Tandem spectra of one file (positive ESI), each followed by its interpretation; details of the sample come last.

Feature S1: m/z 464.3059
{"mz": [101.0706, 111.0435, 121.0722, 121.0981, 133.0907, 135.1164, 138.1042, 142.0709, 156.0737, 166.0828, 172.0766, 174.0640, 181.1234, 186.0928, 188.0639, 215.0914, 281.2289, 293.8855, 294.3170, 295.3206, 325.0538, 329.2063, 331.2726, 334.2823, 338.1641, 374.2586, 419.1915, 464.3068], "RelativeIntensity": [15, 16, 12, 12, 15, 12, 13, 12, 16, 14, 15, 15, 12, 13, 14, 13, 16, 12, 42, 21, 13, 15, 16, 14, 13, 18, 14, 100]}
Low-mass fragments fit 135.1164 C10H15+, 101.0706 C4H9N2O+. No confident formula. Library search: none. It comes off at 7.6 min.

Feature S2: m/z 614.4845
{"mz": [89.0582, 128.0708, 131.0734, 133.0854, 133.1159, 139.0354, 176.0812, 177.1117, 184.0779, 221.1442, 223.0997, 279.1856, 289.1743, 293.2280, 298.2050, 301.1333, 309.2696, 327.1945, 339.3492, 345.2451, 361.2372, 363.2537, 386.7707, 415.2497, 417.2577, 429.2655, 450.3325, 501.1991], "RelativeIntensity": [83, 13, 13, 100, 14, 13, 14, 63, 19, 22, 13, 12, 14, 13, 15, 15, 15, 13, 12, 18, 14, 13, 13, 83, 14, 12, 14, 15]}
Best ion formula, uncertain: C31H68NO10+. A better scan would help confirm this. It comes off at 7.9 min.

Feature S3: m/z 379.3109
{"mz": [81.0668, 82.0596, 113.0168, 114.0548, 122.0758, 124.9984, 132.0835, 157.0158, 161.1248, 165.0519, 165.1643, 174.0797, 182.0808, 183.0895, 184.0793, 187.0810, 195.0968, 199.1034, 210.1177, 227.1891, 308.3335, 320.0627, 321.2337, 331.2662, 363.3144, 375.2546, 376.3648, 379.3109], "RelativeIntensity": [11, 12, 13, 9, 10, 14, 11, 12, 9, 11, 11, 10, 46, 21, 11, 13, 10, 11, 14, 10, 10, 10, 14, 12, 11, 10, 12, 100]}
Low-mass fragments fit 165.1643 C12H21+, 114.0548 C5H8NO2+. No confident formula. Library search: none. It comes off at 8.1 min.

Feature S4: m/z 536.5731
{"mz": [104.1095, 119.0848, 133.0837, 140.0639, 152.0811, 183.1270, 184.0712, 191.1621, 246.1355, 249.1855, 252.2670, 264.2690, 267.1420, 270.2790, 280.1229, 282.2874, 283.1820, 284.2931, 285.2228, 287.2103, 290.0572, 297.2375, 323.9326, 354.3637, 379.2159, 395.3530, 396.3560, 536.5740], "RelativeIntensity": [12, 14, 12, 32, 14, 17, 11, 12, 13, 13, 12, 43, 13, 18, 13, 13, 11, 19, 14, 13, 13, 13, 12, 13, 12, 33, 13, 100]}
Low-mass fragments fit 152.0811 C7H10N3O+, 119.0848 C9H11+. No confident formula. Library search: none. It comes off at 8.3 min.

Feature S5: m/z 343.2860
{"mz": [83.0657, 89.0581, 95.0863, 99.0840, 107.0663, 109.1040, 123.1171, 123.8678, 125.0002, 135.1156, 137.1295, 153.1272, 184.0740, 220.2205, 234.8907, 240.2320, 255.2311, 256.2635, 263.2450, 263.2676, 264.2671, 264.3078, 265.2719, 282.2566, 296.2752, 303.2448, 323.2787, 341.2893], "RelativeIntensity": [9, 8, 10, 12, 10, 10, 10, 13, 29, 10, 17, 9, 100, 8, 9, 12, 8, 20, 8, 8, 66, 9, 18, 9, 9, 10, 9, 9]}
Low-mass fragments fit 123.1171 C9H15+, 95.0863 C7H11+. No confident formula. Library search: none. It comes off at 8.9 min.

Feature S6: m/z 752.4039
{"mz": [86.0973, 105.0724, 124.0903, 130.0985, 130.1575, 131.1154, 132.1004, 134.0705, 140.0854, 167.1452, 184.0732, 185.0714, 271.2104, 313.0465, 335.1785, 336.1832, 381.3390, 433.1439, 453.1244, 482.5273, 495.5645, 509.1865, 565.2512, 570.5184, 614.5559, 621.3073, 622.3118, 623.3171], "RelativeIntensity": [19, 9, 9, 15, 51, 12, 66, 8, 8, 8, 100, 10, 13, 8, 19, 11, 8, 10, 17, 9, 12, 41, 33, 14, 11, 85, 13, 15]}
Low-mass fragments fit 134.0705 C7H8N3+, 86.0973 C5H12N+. No confident formula. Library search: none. It comes off at 9.8 min.

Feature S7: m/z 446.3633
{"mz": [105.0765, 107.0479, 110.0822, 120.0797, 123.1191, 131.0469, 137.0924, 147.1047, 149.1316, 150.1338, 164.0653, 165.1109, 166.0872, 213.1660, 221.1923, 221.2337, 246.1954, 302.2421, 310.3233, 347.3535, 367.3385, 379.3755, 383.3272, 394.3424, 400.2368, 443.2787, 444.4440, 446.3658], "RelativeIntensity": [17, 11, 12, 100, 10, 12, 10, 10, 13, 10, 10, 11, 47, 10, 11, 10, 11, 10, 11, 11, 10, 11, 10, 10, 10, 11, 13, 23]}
Likely formula C28H47NO3 ([M+H]+, ion C28H48NO3+). It comes off at 10.0 min.

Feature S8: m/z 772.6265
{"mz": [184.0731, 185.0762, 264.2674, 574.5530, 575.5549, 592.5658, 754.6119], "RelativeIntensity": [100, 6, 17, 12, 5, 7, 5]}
No confident formula. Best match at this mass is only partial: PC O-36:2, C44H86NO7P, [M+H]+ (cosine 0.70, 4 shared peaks). It comes off at 10.1 min.

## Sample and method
Source given for the study: Pseudomonas aeruginosa group
MS platform: maXis
Setting: pH 8.5
Health: cystic fibrosis
Material: sputum culture in artificial CF medium
Dataset: WinCF pH Experiments
Tags: cystic fibrosis
